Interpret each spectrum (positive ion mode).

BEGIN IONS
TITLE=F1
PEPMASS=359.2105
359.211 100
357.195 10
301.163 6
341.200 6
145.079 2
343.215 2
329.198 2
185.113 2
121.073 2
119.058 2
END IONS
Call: Neutral losses: H2O to 341.200, CH2O to 329.198. Eluted at 3.1 min.

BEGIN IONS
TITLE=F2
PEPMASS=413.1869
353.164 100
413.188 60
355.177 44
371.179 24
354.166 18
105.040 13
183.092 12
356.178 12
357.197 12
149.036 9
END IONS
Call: Best ion formula, uncertain: C26H25N2O3+. Confidence 0.59. Eluted at 3.1 min.
Peak assignments: 183.092 C12H11N2+; 353.164 C24H21N2O+ (C2H4O2 lost); 357.197 C24H25N2O+ (C2O2 lost); 413.188 precursor
Chance of each structure for C26H24N2O3 [M+H]+: CCn1c2ccc(C(=O)c3ccccc3C)cc2c2cc(C(C)=NOC(C)=O)ccc21, p=0.14; not listed, p=0.86

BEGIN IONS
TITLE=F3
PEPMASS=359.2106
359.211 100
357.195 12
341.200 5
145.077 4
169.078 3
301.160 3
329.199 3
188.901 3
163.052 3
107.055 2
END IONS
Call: Neutral losses: H2O to 341.200, CH2O to 329.199. Eluted at 3.1 min.

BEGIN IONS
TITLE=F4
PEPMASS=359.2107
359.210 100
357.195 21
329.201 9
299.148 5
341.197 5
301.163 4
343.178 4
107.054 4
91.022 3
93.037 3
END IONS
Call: Neutral losses: CH2O to 329.201. Eluted at 3.2 min.

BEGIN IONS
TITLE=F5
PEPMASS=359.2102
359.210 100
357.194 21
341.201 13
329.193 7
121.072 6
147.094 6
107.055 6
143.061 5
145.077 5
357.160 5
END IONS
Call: Unassigned. Eluted at 3.2 min.

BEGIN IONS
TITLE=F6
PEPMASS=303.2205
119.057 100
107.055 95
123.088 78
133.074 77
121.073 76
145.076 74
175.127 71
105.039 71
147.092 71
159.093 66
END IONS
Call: Unassigned. Eluted at 3.2 min.

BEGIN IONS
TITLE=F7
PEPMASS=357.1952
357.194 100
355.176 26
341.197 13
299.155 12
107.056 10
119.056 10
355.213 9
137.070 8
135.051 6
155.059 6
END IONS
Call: No annotation. Eluted at 3.3 min.

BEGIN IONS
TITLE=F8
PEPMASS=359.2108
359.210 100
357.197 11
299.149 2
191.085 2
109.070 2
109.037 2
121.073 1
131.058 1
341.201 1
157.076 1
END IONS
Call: Candidate ion formulas, none certain: C16H31N4O3S+, score 0.28. Small ions: 157.076 C10H9N2+. Eluted at 3.3 min.

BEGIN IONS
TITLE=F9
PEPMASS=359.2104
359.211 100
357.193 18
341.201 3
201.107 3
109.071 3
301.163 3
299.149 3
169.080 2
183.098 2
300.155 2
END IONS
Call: No confident match or formula. Eluted at 3.3 min.

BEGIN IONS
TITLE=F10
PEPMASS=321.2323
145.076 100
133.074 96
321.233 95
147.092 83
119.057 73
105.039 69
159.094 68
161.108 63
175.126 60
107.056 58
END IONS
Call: Small ions: 145.076 C9H9N2+. Eluted at 3.3 min.

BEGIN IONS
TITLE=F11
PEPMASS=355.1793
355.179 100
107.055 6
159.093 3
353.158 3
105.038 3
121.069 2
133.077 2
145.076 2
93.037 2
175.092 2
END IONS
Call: Small ions: 145.076 C9H9N2+. Eluted at 3.4 min.

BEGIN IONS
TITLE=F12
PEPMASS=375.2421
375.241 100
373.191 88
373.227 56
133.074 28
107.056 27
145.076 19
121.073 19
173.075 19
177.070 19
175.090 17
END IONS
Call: Small ions: 145.076 C9H9N2+. Eluted at 3.4 min.

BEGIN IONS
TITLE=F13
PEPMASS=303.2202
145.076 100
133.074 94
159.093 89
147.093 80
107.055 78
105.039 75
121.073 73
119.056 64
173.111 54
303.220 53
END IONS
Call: Small ions: 145.076 C9H9N2+. Eluted at 3.4 min.

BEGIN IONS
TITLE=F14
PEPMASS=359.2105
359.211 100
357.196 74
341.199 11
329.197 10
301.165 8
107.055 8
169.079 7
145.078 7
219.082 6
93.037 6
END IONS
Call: Best ion formula, uncertain: C22H28N2NaO+. This ion alone may not settle the call. Eluted at 3.4 min.

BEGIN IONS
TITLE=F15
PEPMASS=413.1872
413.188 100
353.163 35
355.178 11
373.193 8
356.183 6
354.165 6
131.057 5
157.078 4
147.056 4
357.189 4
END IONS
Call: Not annotated. Eluted at 3.4 min.

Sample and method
Acquired on: maXis
Sample: method: C18 reverse phase, ESI positive, maXis; run type: standard; extract: dichloromethane-methanol (1:1); material: cembrane diterpene reference compounds
Study: Sarcophyton coral samples from Palau
